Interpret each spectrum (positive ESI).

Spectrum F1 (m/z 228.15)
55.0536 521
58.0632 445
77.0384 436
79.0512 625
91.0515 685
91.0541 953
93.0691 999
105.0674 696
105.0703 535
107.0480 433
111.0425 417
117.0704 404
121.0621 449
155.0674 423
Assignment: Fragments with one fitting formula: 117.0704 C9H9+, 105.0703 C8H9+, 91.0541 C7H7+, 77.0384 C6H5+. Possible markers: 91.0541 (benzyl or tropylium). No formula scored well. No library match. Elutes at 6.7 min.

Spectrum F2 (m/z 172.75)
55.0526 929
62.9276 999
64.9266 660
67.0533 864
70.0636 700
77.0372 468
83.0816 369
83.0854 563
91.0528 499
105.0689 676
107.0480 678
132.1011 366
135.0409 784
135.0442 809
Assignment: No formula scored well. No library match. Elutes at 6.7 min.

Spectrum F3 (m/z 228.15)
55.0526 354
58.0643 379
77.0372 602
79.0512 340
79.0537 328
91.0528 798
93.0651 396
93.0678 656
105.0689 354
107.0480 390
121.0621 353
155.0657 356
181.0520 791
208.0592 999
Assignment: No formula scored well. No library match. Elutes at 6.7 min.

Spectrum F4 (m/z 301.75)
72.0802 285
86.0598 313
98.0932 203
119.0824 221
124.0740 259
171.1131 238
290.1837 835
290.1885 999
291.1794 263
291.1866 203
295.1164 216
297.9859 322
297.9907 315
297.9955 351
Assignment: Fragments with one fitting formula: 86.0598 C4H8NO+. No formula scored well. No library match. Elutes at 6.7 min.

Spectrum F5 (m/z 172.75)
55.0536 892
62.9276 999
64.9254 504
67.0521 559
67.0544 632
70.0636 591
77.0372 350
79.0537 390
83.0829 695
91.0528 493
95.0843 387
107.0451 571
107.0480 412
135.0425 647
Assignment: No formula scored well. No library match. Elutes at 6.7 min.

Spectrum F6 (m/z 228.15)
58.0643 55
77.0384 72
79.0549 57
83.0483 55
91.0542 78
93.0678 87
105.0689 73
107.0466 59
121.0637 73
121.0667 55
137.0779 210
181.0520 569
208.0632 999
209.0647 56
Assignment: Fragments with one fitting formula: 91.0542 C7H7+, 77.0384 C6H5+. No formula scored well. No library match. Elutes at 6.8 min.

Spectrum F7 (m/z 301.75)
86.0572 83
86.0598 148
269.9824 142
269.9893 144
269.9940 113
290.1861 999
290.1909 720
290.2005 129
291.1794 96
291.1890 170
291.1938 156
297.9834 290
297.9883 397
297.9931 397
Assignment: Fragments with one fitting formula: 86.0598 C4H8NO+. No formula scored well. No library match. Elutes at 6.8 min.

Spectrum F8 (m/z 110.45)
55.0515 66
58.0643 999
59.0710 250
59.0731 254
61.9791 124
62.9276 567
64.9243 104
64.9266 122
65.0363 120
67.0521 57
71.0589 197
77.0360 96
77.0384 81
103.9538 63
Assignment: No formula scored well. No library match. Elutes at 6.8 min.

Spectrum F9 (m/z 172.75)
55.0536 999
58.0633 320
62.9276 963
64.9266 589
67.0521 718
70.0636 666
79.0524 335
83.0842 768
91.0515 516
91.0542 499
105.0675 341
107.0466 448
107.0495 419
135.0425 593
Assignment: No formula scored well. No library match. Elutes at 6.8 min.

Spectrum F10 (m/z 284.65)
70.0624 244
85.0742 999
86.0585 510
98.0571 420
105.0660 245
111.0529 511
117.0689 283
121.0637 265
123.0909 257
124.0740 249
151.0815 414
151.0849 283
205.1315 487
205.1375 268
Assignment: No formula scored well. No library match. Elutes at 6.8 min.

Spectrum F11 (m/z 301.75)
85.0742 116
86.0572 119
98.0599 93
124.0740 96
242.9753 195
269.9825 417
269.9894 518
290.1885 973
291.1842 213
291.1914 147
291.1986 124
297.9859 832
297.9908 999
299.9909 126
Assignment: Fragments with one fitting formula: 98.0599 C5H8NO+. No formula scored well. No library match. Elutes at 6.8 min.

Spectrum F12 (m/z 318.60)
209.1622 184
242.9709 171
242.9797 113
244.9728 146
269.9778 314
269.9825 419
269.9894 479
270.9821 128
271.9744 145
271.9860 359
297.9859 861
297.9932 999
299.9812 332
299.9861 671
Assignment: Reads as inorganic or metal-containing ion. Confidence 0.80. Elutes at 6.8 min.

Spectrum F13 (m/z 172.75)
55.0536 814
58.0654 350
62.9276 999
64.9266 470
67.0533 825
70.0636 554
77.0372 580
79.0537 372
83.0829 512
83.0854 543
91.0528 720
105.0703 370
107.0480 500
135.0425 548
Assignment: No formula scored well. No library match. Elutes at 6.8 min.

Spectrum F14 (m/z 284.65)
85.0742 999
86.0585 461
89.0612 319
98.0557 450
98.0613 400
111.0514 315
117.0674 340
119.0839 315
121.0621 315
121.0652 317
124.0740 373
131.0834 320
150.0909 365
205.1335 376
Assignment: No formula scored well. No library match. Elutes at 6.8 min.

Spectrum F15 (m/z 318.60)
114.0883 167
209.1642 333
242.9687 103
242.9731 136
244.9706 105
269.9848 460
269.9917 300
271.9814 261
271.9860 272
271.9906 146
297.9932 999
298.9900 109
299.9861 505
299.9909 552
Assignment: Reads as inorganic or metal-containing ion. This scan alone may not settle the call. Confidence 0.78. Elutes at 6.8 min.

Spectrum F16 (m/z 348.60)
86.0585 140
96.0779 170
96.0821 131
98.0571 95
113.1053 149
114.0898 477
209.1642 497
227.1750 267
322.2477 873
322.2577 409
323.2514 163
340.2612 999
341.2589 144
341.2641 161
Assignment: No formula scored well. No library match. Elutes at 6.8 min.

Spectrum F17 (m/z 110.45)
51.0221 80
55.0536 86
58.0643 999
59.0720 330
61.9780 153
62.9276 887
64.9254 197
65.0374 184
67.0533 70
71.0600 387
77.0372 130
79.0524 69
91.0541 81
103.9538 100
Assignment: No formula scored well. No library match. Elutes at 6.8 min.

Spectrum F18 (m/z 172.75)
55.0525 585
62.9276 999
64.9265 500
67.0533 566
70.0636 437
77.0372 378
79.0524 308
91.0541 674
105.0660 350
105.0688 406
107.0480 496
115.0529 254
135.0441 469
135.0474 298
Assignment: No formula scored well. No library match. Elutes at 6.8 min.

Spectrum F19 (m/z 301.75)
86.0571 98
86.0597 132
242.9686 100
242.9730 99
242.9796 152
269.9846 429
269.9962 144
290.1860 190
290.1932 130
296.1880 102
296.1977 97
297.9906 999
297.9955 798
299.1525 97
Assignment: Fragments with one fitting formula: 86.0597 C4H8NO+. No formula scored well. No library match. Elutes at 6.8 min.

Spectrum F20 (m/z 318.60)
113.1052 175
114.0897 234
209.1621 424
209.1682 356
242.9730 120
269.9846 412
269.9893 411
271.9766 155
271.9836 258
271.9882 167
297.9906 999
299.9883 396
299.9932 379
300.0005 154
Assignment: Reads as inorganic or metal-containing ion. This scan alone may not settle the call. Confidence 0.78. Elutes at 6.8 min.

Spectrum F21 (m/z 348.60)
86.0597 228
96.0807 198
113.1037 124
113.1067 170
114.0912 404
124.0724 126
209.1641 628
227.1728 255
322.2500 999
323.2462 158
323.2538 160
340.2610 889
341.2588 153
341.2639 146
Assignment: Fragments with one fitting formula: 114.0912 C6H12NO+, 96.0807 C6H10N+, 86.0597 C4H8NO+. No formula scored well. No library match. Elutes at 6.8 min.

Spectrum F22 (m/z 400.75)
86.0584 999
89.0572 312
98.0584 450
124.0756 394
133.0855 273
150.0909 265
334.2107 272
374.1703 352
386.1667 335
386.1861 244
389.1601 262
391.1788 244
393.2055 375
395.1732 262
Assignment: Fragments with one fitting formula: 124.0756 C7H10NO+. No formula scored well. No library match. Elutes at 6.8 min.

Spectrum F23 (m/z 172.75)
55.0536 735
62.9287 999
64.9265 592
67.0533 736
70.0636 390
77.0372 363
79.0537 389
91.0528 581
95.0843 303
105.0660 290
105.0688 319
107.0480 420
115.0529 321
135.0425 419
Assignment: No formula scored well. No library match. Elutes at 6.8 min.

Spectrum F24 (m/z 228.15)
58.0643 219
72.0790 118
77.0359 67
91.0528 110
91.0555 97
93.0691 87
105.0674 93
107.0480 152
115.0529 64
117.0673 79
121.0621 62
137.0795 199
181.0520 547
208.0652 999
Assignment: No formula scored well. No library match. Elutes at 6.8 min.

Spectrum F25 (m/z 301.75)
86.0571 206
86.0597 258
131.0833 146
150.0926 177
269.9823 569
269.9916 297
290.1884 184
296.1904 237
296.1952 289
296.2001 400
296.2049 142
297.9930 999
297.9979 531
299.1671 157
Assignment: Fragments with one fitting formula: 86.0597 C4H8NO+. No formula scored well. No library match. Elutes at 6.8 min.

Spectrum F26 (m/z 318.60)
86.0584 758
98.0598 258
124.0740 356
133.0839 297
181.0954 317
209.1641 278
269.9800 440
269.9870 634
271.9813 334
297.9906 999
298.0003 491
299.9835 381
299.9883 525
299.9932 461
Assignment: Reads as inorganic or metal-containing ion. This scan alone may not settle the call. Confidence 0.78. Elutes at 6.8 min.

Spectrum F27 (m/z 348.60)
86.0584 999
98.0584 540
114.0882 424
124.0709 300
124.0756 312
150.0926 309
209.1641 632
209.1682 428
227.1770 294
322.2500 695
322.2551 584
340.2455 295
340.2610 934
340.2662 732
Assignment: Fragments with one fitting formula: 124.0756 C7H10NO+. No formula scored well. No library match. Elutes at 6.8 min.

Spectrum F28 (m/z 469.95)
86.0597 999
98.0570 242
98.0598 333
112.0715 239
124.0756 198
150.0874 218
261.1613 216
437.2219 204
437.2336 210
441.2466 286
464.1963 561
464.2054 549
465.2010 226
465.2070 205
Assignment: Fragments with one fitting formula: 124.0756 C7H10NO+, 98.0598 C5H8NO+, 86.0597 C4H8NO+. No formula scored well. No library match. Elutes at 6.8 min.

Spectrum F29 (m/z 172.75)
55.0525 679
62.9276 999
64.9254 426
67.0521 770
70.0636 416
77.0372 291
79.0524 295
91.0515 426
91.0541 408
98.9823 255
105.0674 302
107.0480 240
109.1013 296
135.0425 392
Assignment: No formula scored well. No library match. Elutes at 6.8 min.

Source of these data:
Species named by the depositors: Water
Method: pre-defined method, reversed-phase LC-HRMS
Material: drinking water passive sampler extract
Repository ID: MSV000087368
